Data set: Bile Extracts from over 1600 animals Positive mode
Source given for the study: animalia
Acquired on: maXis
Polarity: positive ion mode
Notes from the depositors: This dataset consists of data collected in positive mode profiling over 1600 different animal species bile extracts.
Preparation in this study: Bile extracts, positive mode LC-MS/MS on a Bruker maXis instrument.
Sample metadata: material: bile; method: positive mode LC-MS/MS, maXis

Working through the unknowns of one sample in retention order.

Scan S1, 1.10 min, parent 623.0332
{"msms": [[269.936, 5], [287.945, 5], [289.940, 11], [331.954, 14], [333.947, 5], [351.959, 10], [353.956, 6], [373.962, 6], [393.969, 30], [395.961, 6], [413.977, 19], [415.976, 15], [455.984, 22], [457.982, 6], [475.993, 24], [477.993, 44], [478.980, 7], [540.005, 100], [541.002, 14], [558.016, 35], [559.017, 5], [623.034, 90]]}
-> Tentative formulas, best first: C21H19O22+ 0.21. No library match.

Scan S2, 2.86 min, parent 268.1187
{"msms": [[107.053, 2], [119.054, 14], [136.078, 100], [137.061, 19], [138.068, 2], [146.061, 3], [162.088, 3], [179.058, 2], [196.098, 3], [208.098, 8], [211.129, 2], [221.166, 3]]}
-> Neutral losses: C5H8O4 to 136.078. The ion is C13H18NO5+. Much of the strong signal is not assigned to this ion.

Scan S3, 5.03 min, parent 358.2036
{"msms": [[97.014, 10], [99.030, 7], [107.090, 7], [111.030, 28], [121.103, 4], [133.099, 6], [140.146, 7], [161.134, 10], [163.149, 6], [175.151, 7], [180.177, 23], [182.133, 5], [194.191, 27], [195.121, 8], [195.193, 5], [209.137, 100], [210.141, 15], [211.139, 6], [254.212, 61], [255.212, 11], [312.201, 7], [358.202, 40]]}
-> Tentative formulas, best first: C18H32NO4S+ 0.57. The first would be C18H31NO4S as [M+H]+. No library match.
